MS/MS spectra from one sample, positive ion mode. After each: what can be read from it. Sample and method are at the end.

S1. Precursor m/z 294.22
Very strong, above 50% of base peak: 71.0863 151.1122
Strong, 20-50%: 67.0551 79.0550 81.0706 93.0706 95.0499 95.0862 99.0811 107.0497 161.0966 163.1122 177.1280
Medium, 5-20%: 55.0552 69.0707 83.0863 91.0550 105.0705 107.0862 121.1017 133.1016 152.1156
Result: By mass alone: 99.0811 C6H11O+, 95.0862 C7H11+, 95.0499 C6H7O+, 93.0706 C7H9+, 81.0706 C6H9+, 79.0550 C6H7+, 71.0863 C5H11+, 67.0551 C5H7+. Eluted at 4.5 min.

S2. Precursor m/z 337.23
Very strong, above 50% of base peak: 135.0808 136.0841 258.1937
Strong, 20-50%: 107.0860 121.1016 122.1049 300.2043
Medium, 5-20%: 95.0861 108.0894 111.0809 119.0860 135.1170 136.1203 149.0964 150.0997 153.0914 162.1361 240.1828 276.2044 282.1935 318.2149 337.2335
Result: By mass alone: 119.0860 C9H11+, 107.0860 C8H11+, 95.0861 C7H11+. Eluted at 4.6 min.

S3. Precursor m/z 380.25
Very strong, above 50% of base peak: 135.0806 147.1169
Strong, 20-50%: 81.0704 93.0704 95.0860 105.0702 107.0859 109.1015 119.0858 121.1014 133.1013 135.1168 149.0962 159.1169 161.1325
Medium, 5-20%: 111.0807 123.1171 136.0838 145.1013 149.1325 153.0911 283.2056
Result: Tentative composition C22H35O5+. The selected precursor is its M+1 isotope peak. Confidence 0.56. Eluted at 4.6 min.

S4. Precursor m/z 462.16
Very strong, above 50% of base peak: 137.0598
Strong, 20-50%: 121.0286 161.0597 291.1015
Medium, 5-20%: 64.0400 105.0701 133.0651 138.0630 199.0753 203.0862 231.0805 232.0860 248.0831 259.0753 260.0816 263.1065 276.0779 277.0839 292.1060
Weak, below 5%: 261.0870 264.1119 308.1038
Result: Tentative composition C27H25O7+. The selected precursor is its M+1 isotope peak. Confidence 0.72. Eluted at 4.7 min.

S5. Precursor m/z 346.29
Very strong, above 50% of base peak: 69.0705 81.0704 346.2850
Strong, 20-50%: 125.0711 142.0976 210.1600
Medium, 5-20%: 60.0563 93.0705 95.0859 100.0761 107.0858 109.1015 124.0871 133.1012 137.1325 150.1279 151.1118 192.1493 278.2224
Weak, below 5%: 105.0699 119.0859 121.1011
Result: By mass alone: 137.1325 C10H17+, 109.1015 C8H13+, 107.0858 C8H11+, 95.0859 C7H11+, 93.0705 C7H9+, 81.0704 C6H9+, 69.0705 C5H9+. Eluted at 4.7 min.

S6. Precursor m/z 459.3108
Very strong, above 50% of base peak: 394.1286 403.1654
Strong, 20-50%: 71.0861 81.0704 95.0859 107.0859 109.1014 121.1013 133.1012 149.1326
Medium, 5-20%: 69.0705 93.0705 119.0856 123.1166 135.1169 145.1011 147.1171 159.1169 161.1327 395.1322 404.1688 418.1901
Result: By mass alone: 119.0856 C9H11+, 109.1014 C8H13+, 107.0859 C8H11+, 95.0859 C7H11+, 93.0705 C7H9+, 81.0704 C6H9+, 71.0861 C5H11+, 69.0705 C5H9+. Eluted at 4.7 min.

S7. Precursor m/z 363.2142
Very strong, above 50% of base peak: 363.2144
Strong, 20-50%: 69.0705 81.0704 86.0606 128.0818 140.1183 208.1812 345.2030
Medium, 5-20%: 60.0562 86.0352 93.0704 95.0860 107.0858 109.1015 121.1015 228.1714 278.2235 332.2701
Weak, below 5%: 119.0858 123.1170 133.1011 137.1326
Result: By mass alone: 119.0858 C9H11+, 109.1015 C8H13+, 107.0858 C8H11+, 95.0860 C7H11+, 93.0704 C7H9+, 86.0606 C4H8NO+, 81.0704 C6H9+, 69.0705 C5H9+. Eluted at 4.7 min.

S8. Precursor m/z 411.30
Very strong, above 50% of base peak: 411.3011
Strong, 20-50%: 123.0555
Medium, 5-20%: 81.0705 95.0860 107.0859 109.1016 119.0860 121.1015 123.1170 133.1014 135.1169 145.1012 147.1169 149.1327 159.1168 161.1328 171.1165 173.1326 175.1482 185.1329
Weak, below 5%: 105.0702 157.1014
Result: By mass alone: 173.1326 C13H17+, 157.1014 C12H13+, 119.0860 C9H11+, 109.1016 C8H13+, 107.0859 C8H11+, 105.0702 C8H9+, 95.0860 C7H11+, 81.0705 C6H9+. Eluted at 4.7 min.

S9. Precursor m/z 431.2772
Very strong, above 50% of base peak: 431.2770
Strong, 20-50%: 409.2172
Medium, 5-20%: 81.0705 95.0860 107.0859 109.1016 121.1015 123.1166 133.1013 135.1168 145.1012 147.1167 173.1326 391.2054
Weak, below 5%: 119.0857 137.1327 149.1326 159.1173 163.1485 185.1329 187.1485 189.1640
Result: By mass alone: 173.1326 C13H17+, 163.1485 C12H19+, 137.1327 C10H17+, 119.0857 C9H11+, 109.1016 C8H13+, 107.0859 C8H11+, 95.0860 C7H11+, 81.0705 C6H9+. Eluted at 4.7 min.

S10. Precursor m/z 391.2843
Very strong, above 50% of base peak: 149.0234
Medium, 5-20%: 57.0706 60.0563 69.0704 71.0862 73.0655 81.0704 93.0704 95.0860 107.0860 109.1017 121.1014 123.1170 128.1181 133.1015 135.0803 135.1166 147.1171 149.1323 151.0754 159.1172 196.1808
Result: By mass alone: 109.1017 C8H13+, 107.0860 C8H11+, 95.0860 C7H11+, 93.0704 C7H9+, 81.0704 C6H9+, 73.0655 C4H9O+, 71.0862 C5H11+, 69.0704 C5H9+. Eluted at 4.7 min.

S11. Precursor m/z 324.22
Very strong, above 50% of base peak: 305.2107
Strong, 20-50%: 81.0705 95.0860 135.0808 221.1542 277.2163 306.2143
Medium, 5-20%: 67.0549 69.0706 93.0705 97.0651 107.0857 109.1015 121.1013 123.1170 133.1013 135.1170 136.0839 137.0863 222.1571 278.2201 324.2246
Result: By mass alone: 109.1015 C8H13+, 107.0857 C8H11+, 95.0860 C7H11+, 93.0705 C7H9+, 81.0705 C6H9+, 69.0706 C5H9+, 67.0549 C5H7+. Eluted at 4.7 min.

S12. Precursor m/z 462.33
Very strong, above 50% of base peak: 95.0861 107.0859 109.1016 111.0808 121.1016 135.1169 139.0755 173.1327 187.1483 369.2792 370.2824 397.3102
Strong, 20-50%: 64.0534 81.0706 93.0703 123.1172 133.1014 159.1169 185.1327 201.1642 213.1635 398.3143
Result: By mass alone: 173.1327 C13H17+, 109.1016 C8H13+, 107.0859 C8H11+, 95.0861 C7H11+, 93.0703 C7H9+, 81.0706 C6H9+. Eluted at 4.8 min.

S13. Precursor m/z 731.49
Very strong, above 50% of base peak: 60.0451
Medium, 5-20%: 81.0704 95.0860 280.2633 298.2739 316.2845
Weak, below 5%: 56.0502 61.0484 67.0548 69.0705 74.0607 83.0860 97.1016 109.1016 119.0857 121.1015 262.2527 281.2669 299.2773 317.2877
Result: By mass alone: 95.0860 C7H11+, 81.0704 C6H9+, 60.0451 C2H6NO+. Eluted at 4.8 min.

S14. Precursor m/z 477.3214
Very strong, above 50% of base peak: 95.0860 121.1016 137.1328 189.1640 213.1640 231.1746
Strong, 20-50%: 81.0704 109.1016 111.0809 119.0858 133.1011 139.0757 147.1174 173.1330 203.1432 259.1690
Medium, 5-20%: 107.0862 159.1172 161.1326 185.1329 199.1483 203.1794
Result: By mass alone: 173.1330 C13H17+, 137.1328 C10H17+, 119.0858 C9H11+, 109.1016 C8H13+, 107.0862 C8H11+, 95.0860 C7H11+, 81.0704 C6H9+. Eluted at 4.9 min.

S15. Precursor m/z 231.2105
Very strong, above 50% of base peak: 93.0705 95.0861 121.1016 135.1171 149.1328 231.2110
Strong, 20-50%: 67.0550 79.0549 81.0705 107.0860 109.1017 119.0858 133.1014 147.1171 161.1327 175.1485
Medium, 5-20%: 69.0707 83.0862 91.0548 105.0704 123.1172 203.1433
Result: By mass alone: 119.0858 C9H11+, 109.1017 C8H13+, 107.0860 C8H11+, 95.0861 C7H11+, 93.0705 C7H9+, 81.0705 C6H9+, 79.0549 C6H7+, 67.0550 C5H7+. Eluted at 4.9 min.

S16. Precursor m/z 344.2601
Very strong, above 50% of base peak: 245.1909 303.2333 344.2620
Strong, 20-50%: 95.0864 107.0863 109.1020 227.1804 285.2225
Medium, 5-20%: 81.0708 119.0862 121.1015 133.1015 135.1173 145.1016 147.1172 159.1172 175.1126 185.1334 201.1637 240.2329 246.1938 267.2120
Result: By mass alone: 119.0862 C9H11+, 109.1020 C8H13+, 107.0863 C8H11+, 95.0864 C7H11+, 81.0708 C6H9+. Eluted at 5.0 min.

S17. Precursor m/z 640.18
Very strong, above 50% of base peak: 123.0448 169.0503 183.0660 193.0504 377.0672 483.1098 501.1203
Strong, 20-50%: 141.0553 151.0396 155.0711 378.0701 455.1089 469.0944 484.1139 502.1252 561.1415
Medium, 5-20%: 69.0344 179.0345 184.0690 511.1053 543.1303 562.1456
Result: By mass alone: 123.0448 C7H7O2+, 69.0344 C4H5O+. Eluted at 5.0 min.

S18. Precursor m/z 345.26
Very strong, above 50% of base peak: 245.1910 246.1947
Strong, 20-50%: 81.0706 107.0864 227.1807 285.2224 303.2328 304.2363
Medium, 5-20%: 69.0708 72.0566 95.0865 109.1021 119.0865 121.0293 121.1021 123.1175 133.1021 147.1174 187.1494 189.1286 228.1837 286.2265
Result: Tentative composition C22H34NO2+. The selected precursor is its M+1 isotope peak. Confidence 0.54. Eluted at 5.0 min.

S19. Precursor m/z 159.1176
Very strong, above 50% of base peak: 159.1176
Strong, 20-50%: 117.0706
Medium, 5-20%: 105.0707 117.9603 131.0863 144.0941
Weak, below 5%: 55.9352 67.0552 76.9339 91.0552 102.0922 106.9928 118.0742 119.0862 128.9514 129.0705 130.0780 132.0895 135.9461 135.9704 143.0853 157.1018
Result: By mass alone: 157.1018 C12H13+, 131.0863 C10H11+, 119.0862 C9H11+, 117.0706 C9H9+, 105.0707 C8H9+. Eluted at 5.0 min.

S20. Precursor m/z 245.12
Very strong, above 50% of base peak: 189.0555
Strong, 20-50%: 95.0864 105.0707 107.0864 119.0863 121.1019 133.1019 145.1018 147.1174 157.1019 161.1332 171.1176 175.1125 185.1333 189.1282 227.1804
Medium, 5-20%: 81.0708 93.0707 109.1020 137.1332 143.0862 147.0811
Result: By mass alone: 137.1332 C10H17+, 109.1020 C8H13+, 107.0864 C8H11+, 105.0707 C8H9+, 95.0864 C7H11+, 93.0707 C7H9+, 81.0708 C6H9+. Eluted at 5.0 min.

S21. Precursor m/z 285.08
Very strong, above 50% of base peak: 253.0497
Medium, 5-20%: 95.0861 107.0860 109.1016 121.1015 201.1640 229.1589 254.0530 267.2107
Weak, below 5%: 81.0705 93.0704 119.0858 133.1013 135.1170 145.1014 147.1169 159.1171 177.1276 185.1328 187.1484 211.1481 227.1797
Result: By mass alone: 109.1016 C8H13+, 107.0860 C8H11+, 95.0861 C7H11+. Eluted at 5.1 min.

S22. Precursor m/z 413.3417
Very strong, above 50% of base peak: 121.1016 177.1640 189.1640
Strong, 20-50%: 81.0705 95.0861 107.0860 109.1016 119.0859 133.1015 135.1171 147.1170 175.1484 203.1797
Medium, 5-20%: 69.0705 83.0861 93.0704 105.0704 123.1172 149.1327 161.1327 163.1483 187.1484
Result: By mass alone: 163.1483 C12H19+, 119.0859 C9H11+, 109.1016 C8H13+, 107.0860 C8H11+, 105.0704 C8H9+, 95.0861 C7H11+, 93.0704 C7H9+, 81.0705 C6H9+. Eluted at 5.1 min.

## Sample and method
Sample origin: Euphorbiaceae
Acquired on: Q-Exactive Plus
Preparation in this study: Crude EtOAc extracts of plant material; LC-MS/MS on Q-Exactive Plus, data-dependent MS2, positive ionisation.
Method: Q-Exactive Plus, ddMS2, positive mode
Extract: ethyl acetate
Setting: New Caledonia
Material: plant crude extract
Project: New Caledonian Euphorbiaceae part2
Accession: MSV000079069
